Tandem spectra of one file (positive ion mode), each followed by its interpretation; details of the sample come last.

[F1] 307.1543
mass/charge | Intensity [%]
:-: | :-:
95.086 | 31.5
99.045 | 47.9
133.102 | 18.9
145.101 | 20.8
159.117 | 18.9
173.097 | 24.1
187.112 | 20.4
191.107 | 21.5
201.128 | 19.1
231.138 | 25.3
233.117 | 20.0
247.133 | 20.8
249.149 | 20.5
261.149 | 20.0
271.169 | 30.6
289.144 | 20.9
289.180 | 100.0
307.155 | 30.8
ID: Ion C17H23O5+, likely [M+H]+ of C17H22O5; structure open. RT 473 s.
Possible structures for C17H22O5 [M+H]+ (probability): Tenulin, CC1CC2OC(=O)C3(C)C2C(OC3(C)O)C2(C)C(=O)C=CC12: 0.49 | CC(=O)OC1C2(C)C(=CCCC2C)CC23OC(=O)C(C)C12O3: 0.04 | other: 0.47
Fragment ions: m/z 95.086 C7H11+ | m/z 99.045 C5H7O2+ | m/z 133.102 C10H13+ | m/z 159.117 C12H15+ | m/z 173.097 C12H13O+ | m/z 187.112 C13H15O+ | m/z 191.107 C12H15O2+ | m/z 201.128 C14H17O+ | m/z 233.117 C14H17O3+ loss of C3H6O2 | m/z 247.133 C15H19O3+ loss of C2H4O2 | m/z 249.149 C15H21O3+ loss of C2H2O2 | m/z 261.149 C16H21O3+ loss of CH2O2 | m/z 289.144 C17H21O4+ loss of H2O | m/z 307.155 precursor

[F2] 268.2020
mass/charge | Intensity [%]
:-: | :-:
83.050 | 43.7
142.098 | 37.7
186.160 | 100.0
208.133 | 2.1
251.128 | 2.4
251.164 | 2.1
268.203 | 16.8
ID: Best ion formula, uncertain: C14H26N3O2+. RT 473 s.
Fragment ions: m/z 83.050 C5H7O+ | m/z 142.098 C6H12N3O+ | m/z 186.160 C9H20N3O+ loss of C5H6O | m/z 268.203 precursor

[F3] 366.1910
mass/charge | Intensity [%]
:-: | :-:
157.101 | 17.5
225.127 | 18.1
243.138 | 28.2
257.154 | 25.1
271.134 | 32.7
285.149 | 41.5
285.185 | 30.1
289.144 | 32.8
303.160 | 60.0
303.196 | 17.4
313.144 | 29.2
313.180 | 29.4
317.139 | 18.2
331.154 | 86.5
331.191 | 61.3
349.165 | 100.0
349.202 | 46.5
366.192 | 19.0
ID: Ion C19H28NO6+, likely [M+NH4]+ of C19H24O6; structure open. RT 474 s.
Fragment ions: m/z 157.101 C12H13+ | m/z 243.138 C16H19O2+ | m/z 257.154 C17H21O2+ | m/z 271.134 C17H19O3+ loss of C2H9NO3 | m/z 285.149 C18H21O3+ loss of CH7NO3 | m/z 289.144 C17H21O4+ loss of C2H7NO2 | m/z 303.160 C18H23O4+ loss of CH5NO2 | m/z 313.144 C19H21O4+ loss of 2 H2O + NH3 | m/z 317.139 C18H21O5+ loss of CH7NO | m/z 366.192 precursor

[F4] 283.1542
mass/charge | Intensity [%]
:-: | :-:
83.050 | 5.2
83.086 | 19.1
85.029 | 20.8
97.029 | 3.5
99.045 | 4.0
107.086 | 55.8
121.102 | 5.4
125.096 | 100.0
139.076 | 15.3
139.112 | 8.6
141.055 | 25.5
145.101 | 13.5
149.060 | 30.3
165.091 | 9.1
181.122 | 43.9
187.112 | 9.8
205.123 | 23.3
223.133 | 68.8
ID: Ion C15H23O5+, likely [M+H]+ of C15H22O5; structure open. RT 475 s.
Fragment ions: m/z 83.050 C5H7O+ | m/z 83.086 C6H11+ | m/z 85.029 C4H5O2+ | m/z 99.045 C5H7O2+ | m/z 107.086 C8H11+ | m/z 121.102 C9H13+ | m/z 125.096 C8H13O+ | m/z 139.076 C8H11O2+ | m/z 139.112 C9H15O+ | m/z 141.055 C7H9O3+ | m/z 149.060 C9H9O2+ | m/z 165.091 C10H13O2+ | m/z 181.122 C11H17O2+ | m/z 187.112 C13H15O+ loss of C2H8O4 | m/z 205.123 C13H17O2+ loss of C2H6O3 | m/z 223.133 C13H19O3+ loss of C2H4O2

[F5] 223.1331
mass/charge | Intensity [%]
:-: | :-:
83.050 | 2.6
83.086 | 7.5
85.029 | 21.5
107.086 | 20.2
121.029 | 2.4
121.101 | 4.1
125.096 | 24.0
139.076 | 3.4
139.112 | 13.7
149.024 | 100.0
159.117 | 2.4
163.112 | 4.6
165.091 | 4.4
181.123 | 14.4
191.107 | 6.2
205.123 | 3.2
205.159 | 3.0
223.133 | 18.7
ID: The ion is C13H19O3+. RT 475 s.

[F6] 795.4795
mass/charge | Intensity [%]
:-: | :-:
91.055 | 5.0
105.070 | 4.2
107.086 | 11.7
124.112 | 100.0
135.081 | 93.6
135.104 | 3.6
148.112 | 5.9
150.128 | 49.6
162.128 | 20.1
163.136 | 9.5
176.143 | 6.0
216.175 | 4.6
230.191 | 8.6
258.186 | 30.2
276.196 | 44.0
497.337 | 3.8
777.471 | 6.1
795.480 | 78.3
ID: By mass alone: 162.128 C11H16N+, 150.128 C10H16N+, 148.112 C10H14N+, 135.081 C9H11O+, 124.112 C8H14N+, 107.086 C8H11+. RT 476 s.

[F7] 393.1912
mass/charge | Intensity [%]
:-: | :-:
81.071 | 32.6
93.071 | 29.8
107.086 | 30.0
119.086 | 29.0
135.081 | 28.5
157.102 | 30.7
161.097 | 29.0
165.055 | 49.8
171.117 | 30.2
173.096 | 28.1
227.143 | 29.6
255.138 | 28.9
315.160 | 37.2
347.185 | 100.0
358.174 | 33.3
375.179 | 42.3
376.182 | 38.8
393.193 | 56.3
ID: Ion C21H29O7+, likely [M+H]+ of C21H28O7; structure open. RT 476 s.
Fragment ions: m/z 81.071 C6H9+ | m/z 93.071 C7H9+ | m/z 107.086 C8H11+ | m/z 119.086 C9H11+ | m/z 135.081 C9H11O+ | m/z 157.102 C12H13+ | m/z 161.097 C11H13O+ | m/z 165.055 C9H9O3+ | m/z 171.117 C13H15+ | m/z 173.096 C12H13O+ | m/z 255.138 C17H19O2+ | m/z 315.160 C19H23O4+ loss of C2H6O3 | m/z 393.193 precursor

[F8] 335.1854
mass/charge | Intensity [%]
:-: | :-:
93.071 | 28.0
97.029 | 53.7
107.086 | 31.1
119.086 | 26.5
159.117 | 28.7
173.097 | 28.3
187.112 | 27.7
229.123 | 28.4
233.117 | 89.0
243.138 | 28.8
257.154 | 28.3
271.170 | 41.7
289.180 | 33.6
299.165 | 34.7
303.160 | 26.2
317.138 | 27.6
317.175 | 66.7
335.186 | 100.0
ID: The ion is C19H27O5+. RT 477 s.
Fragment ions: m/z 93.071 C7H9+ | m/z 97.029 C5H5O2+ | m/z 107.086 C8H11+ | m/z 119.086 C9H11+ | m/z 159.117 C12H15+ | m/z 173.097 C12H13O+ | m/z 187.112 C13H15O+ | m/z 229.123 C15H17O2+ | m/z 243.138 C16H19O2+ loss of C3H8O3 | m/z 271.170 C18H23O2+ loss of CH2O2 + H2O | m/z 289.180 C18H25O3+ loss of CH2O2 | m/z 299.165 C19H23O3+ loss of 2 H2O | m/z 303.160 C18H23O4+ loss of CH4O | m/z 317.175 C19H25O4+ loss of H2O | m/z 335.186 precursor

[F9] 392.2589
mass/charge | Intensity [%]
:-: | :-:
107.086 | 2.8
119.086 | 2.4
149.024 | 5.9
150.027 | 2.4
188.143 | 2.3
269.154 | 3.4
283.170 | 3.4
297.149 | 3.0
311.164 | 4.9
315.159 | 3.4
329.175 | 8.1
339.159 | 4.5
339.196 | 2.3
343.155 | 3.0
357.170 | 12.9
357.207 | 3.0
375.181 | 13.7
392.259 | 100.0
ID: By mass alone: 149.024 C8H5O3+, 119.086 C9H11+, 107.086 C8H11+. RT 479 s.

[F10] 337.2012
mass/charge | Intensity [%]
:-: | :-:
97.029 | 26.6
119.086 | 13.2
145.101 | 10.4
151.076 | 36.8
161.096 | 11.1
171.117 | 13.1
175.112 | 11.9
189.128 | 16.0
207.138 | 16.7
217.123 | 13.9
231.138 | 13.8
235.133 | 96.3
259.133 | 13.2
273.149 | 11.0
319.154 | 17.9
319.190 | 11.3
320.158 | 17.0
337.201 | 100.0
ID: Ion C19H29O5+, likely [M+H]+ of C19H28O5; structure open. RT 479 s.
Fragment ions: m/z 97.029 C5H5O2+ | m/z 119.086 C9H11+ | m/z 151.076 C9H11O2+ | m/z 161.096 C11H13O+ | m/z 171.117 C13H15+ | m/z 175.112 C12H15O+ | m/z 189.128 C13H17O+ | m/z 207.138 C13H19O2+ | m/z 217.123 C14H17O2+ | m/z 231.138 C15H19O2+ | m/z 235.133 C14H19O3+ | m/z 259.133 C16H19O3+ loss of C3H10O2 | m/z 273.149 C17H21O3+ loss of C2H8O2 | m/z 337.201 precursor

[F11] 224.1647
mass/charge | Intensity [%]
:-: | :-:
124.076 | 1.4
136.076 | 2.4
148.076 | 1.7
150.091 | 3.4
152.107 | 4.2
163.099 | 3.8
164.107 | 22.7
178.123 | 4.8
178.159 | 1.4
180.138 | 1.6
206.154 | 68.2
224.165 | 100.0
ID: Ion C13H22NO2+, likely [M+H]+ of C13H21NO2; structure open. RT 481 s.
Fragment ions: m/z 150.091 C9H12NO+ loss of C4H10O | m/z 152.107 C9H14NO+ loss of C4H8O | m/z 164.107 C10H14NO+ loss of C3H8O | m/z 178.123 C11H16NO+ loss of C2H6O | m/z 206.154 C13H20NO+ loss of H2O | m/z 224.165 precursor

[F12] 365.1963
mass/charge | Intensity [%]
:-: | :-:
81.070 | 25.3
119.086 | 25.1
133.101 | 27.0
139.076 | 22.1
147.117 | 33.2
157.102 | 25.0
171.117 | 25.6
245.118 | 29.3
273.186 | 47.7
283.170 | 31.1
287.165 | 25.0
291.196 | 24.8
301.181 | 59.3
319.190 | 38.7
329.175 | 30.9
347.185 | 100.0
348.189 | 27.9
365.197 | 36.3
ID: Ion C20H29O6+, likely [M+H]+ of C20H28O6; structure open. RT 482 s.
Fragment ions: m/z 81.070 C6H9+ | m/z 119.086 C9H11+ | m/z 133.101 C10H13+ | m/z 139.076 C8H11O2+ | m/z 147.117 C11H15+ | m/z 157.102 C12H13+ | m/z 171.117 C13H15+ | m/z 245.118 C15H17O3+ | m/z 273.186 C18H25O2+ loss of C2H4O4 | m/z 283.170 C19H23O2+ loss of CH6O4 | m/z 287.165 C18H23O3+ loss of C2H6O3 | m/z 291.196 C18H27O3+ loss of C2H2O3 | m/z 301.181 C19H25O3+ loss of CH2O2 + H2O | m/z 329.175 C20H25O4+ loss of 2 H2O | m/z 365.197 precursor

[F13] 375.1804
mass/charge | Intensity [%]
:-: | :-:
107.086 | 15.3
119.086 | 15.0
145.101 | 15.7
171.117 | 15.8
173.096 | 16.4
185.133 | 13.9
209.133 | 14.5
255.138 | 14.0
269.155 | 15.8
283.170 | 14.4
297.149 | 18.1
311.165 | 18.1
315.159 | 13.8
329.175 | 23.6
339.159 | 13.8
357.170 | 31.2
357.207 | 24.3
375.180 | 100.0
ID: The ion is C21H27O6+. RT 485 s.
Fragment ions: m/z 107.086 C8H11+ | m/z 119.086 C9H11+ | m/z 171.117 C13H15+ | m/z 173.096 C12H13O+ | m/z 185.133 C14H17+ | m/z 209.133 C16H17+ | m/z 269.155 C18H21O2+ | m/z 283.170 C19H23O2+ loss of C2H4O4 | m/z 297.149 C19H21O3+ loss of C2H6O3 | m/z 311.165 C20H23O3+ loss of CH2O2 + H2O | m/z 329.175 C20H25O4+ loss of CH2O2 | m/z 375.180 precursor

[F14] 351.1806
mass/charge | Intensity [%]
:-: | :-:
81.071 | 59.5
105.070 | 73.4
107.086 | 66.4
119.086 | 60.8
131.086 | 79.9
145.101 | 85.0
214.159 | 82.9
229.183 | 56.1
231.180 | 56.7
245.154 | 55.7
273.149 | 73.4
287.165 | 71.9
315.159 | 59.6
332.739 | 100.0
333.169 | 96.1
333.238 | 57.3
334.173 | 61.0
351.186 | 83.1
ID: Ion C19H27O6+, likely [M+H]+ of C19H26O6; structure open. RT 485 s.
Fragment ions: m/z 81.071 C6H9+ | m/z 105.070 C8H9+ | m/z 107.086 C8H11+ | m/z 119.086 C9H11+ | m/z 131.086 C10H11+ | m/z 245.154 C16H21O2+ | m/z 273.149 C17H21O3+ loss of C2H6O3 | m/z 287.165 C18H23O3+ loss of CH2O2 + H2O | m/z 351.186 precursor

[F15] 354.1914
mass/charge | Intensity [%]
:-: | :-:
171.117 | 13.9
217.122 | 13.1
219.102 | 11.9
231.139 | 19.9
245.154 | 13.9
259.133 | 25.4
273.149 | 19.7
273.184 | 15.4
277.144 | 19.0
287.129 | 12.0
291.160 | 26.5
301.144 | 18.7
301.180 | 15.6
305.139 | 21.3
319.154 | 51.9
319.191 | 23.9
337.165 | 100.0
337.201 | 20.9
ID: Ion C18H28NO6+, likely [M+NH4]+ of C18H24O6; structure open. RT 488 s.
Fragment ions: m/z 171.117 C13H15+ | m/z 217.122 C14H17O2+ | m/z 219.102 C13H15O3+ | m/z 231.139 C15H19O2+ | m/z 245.154 C16H21O2+ | m/z 259.133 C16H19O3+ loss of C2H9NO3 | m/z 273.149 C17H21O3+ loss of CH7NO3 | m/z 277.144 C16H21O4+ loss of C2H7NO2 | m/z 287.129 C17H19O4+ loss of CH9NO2 | m/z 291.160 C17H23O4+ loss of CH5NO2 | m/z 301.144 C18H21O4+ loss of 2 H2O + NH3 | m/z 305.139 C17H21O5+ loss of CH7NO | m/z 319.154 C18H23O5+ loss of H2O + NH3

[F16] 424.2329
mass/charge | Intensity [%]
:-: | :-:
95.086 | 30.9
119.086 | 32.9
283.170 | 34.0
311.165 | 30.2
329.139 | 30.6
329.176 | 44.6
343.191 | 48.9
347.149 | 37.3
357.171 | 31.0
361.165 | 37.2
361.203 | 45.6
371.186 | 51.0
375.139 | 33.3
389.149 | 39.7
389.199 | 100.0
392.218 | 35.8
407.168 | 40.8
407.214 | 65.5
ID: Ion C22H34NO7+, likely [M+NH4]+ of C22H30O7; structure open. RT 488 s.
Fragment ions: m/z 95.086 C7H11+ | m/z 119.086 C9H11+ | m/z 283.170 C19H23O2+ | m/z 311.165 C20H23O3+ | m/z 329.139 C19H21O5+ loss of C3H13NO2 | m/z 329.176 C20H25O4+ loss of C2H9NO3 | m/z 343.191 C21H27O4+ loss of CH7NO3 | m/z 357.171 C21H25O5+ loss of CH9NO2 | m/z 361.203 C21H29O5+ loss of CH5NO2 | m/z 371.186 C22H27O5+ loss of 2 H2O + NH3

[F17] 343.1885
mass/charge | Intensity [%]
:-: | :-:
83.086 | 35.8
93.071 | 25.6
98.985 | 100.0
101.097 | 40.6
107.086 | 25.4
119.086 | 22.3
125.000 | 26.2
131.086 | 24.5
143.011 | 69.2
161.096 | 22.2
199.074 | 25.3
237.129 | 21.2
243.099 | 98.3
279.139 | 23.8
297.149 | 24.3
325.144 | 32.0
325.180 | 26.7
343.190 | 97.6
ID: [M+H]+ of C14H31O7P; a weak lead is bis(2-butoxyethyl) 2-hydroxyethyl phosphate, CCCCOCCOP(=O)(OCCO)OCCOCCCC or something close to it. RT 492 s.
Possible structures for C14H31O7P [M+H]+ (probability): bis(2-butoxyethyl) 2-hydroxyethyl phosphate, CCCCOCCOP(=O)(OCCO)OCCOCCCC: 0.23 | other: 0.77
Fragment ions: m/z 83.086 C6H11+ | m/z 93.071 C7H9+ | m/z 98.985 H4O4P+ | m/z 101.097 C6H13O+ | m/z 107.086 C8H11+ | m/z 119.086 C9H11+ | m/z 125.000 C2H6O4P+ | m/z 131.086 C10H11+ | m/z 143.011 C2H8O5P+ | m/z 161.096 C11H13O+ | m/z 199.074 C6H16O5P+ | m/z 243.099 C8H20O6P+ | m/z 343.190 precursor

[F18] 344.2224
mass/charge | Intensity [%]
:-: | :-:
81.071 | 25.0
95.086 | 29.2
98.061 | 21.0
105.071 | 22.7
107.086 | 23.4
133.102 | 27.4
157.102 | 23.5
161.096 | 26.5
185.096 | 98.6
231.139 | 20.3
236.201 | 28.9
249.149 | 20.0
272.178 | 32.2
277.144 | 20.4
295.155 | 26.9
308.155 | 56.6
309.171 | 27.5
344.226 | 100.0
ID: By mass alone: 161.096 C11H13O+, 157.102 C12H13+, 133.102 C10H13+, 107.086 C8H11+, 105.071 C8H9+, 98.061 C5H8NO+, 95.086 C7H11+. RT 492 s.

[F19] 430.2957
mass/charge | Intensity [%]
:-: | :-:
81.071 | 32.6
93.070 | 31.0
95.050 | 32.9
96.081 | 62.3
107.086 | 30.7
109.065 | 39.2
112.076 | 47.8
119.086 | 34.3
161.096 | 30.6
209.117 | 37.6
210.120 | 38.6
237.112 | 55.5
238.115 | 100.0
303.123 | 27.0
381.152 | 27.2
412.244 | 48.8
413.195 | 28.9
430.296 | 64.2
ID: The ion is C26H40NO4+. A better scan would help confirm this. RT 493 s.
Fragment ions: m/z 81.071 C6H9+ | m/z 93.070 C7H9+ | m/z 95.050 C6H7O+ | m/z 96.081 C6H10N+ | m/z 107.086 C8H11+ | m/z 109.065 C7H9O+ | m/z 112.076 C6H10NO+ | m/z 119.086 C9H11+ | m/z 161.096 C11H13O+ | m/z 237.112 C13H17O4+ | m/z 430.296 precursor

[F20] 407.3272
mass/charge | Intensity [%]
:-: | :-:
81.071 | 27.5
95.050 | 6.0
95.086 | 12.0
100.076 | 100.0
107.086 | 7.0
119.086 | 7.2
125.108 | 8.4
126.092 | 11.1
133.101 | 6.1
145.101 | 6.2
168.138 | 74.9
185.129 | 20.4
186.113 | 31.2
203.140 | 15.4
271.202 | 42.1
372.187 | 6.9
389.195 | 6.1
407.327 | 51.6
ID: Ion C24H43N2O3+, likely [M+H]+ of C24H42N2O3; structure open. RT 493 s.
Fragment ions: m/z 81.071 C6H9+ | m/z 95.050 C6H7O+ | m/z 95.086 C7H11+ | m/z 100.076 C5H10NO+ | m/z 107.086 C8H11+ | m/z 119.086 C9H11+ | m/z 125.108 C7H13N2+ | m/z 126.092 C7H12NO+ | m/z 133.101 C10H13+ | m/z 168.138 C10H18NO+ | m/z 185.129 C9H17N2O2+ | m/z 186.113 C9H16NO3+ | m/z 203.140 C9H19N2O3+ | m/z 407.327 precursor

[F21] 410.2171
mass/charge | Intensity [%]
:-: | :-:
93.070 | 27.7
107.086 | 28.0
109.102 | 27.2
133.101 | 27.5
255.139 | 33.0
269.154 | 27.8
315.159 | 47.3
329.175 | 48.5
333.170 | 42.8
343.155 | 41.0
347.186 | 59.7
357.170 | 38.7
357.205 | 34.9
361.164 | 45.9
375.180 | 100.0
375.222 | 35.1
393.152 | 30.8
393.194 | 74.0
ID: Ion C21H32NO7+, likely [M+NH4]+ of C21H28O7; structure open. RT 494 s.
Fragment ions: m/z 93.070 C7H9+ | m/z 107.086 C8H11+ | m/z 109.102 C8H13+ | m/z 133.101 C10H13+ | m/z 269.154 C18H21O2+ | m/z 315.159 C19H23O4+ loss of C2H9NO3 | m/z 329.175 C20H25O4+ loss of CH7NO3 | m/z 333.170 C19H25O5+ loss of C2H7NO2 | m/z 343.155 C20H23O5+ loss of CH9NO2 | m/z 347.186 C20H27O5+ loss of CH5NO2

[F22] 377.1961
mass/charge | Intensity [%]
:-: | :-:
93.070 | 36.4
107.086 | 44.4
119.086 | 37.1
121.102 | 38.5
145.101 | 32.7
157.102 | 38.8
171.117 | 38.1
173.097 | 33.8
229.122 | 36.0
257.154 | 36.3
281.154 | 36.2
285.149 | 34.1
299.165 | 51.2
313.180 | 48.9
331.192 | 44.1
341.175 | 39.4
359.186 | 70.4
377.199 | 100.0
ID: Ion C21H29O6+, likely [M+H]+ of C21H28O6; structure open. RT 497 s.
Fragment ions: m/z 93.070 C7H9+ | m/z 107.086 C8H11+ | m/z 119.086 C9H11+ | m/z 121.102 C9H13+ | m/z 157.102 C12H13+ | m/z 171.117 C13H15+ | m/z 173.097 C12H13O+ | m/z 229.122 C15H17O2+ | m/z 257.154 C17H21O2+ | m/z 281.154 C19H21O2+ loss of C2H8O4 | m/z 285.149 C18H21O3+ loss of C3H8O3 | m/z 299.165 C19H23O3+ loss of C2H6O3 | m/z 313.180 C20H25O3+ loss of CH2O2 + H2O | m/z 331.192 C20H27O4+ loss of CH2O2 | m/z 359.186 C21H27O5+ loss of H2O | m/z 377.199 precursor

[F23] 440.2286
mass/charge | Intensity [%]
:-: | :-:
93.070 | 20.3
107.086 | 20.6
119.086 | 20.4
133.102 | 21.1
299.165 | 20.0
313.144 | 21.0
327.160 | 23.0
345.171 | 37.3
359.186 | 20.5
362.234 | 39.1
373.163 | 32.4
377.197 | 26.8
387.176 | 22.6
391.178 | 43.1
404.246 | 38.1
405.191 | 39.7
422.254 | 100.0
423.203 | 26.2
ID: The ion is C22H34NO8+. RT 500 s.
Fragment ions: m/z 93.070 C7H9+ | m/z 107.086 C8H11+ | m/z 119.086 C9H11+ | m/z 133.102 C10H13+ | m/z 299.165 C19H23O3+ | m/z 313.144 C19H21O4+ | m/z 327.160 C20H23O4+ | m/z 345.171 C20H25O5+ loss of C2H9NO3 | m/z 359.186 C21H27O5+ loss of CH7NO3 | m/z 362.234 C21H32NO4+ loss of CH2O4 | m/z 377.197 C21H29O6+ loss of CH5NO2 | m/z 391.178 C21H27O7+ loss of CH7NO | m/z 423.203 C22H31O8+ loss of NH3

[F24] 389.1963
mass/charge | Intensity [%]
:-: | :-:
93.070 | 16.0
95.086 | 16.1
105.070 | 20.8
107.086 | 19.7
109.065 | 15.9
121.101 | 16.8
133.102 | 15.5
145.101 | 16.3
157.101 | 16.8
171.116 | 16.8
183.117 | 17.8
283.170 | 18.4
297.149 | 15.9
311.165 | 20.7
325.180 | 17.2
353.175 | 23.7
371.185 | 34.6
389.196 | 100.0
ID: Ion C22H29O6+, likely [M+H]+ of C22H28O6; structure open. RT 501 s.
Possible structures for C22H28O6 [M+H]+ (probability): Quassin, COC1=CC(C)C2CC3OC(=O)CC4C(C)=C(OC)C(=O)C(C2(C)C1=O)C34C: 0.27 | COC1=CC(C)C2CC3OC(=O)C=C4C(C)C5OCOC5C(C43C)C2(C)C1=O: 0.07 | other: 0.66
Fragment ions: m/z 93.070 C7H9+ | m/z 95.086 C7H11+ | m/z 105.070 C8H9+ | m/z 107.086 C8H11+ | m/z 109.065 C7H9O+ | m/z 121.101 C9H13+ | m/z 133.102 C10H13+ | m/z 157.101 C12H13+ | m/z 183.117 C14H15+ | m/z 283.170 C19H23O2+ | m/z 297.149 C19H21O3+ loss of C3H8O3 | m/z 311.165 C20H23O3+ loss of C2H6O3 | m/z 325.180 C21H25O3+ loss of CH2O2 + H2O | m/z 389.196 precursor

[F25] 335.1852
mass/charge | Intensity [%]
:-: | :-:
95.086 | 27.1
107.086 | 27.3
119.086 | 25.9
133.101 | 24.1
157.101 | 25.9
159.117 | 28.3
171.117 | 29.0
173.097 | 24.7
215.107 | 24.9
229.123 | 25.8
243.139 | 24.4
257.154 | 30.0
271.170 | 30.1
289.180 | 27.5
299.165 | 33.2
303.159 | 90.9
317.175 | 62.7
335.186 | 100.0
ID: The ion is C19H27O5+. RT 504 s.
Fragment ions: m/z 95.086 C7H11+ | m/z 107.086 C8H11+ | m/z 119.086 C9H11+ | m/z 133.101 C10H13+ | m/z 157.101 C12H13+ | m/z 159.117 C12H15+ | m/z 171.117 C13H15+ | m/z 173.097 C12H13O+ | m/z 215.107 C14H15O2+ | m/z 229.123 C15H17O2+ | m/z 243.139 C16H19O2+ loss of C3H8O3 | m/z 257.154 C17H21O2+ loss of C2H6O3 | m/z 271.170 C18H23O2+ loss of CH2O2 + H2O | m/z 289.180 C18H25O3+ loss of CH2O2 | m/z 299.165 C19H23O3+ loss of 2 H2O | m/z 317.175 C19H25O4+ loss of H2O | m/z 335.186 precursor

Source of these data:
Mass spectrometer: Q Exactive
Preparation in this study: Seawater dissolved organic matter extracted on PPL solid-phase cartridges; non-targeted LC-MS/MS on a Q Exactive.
This injection: run type: pooled QC
Study: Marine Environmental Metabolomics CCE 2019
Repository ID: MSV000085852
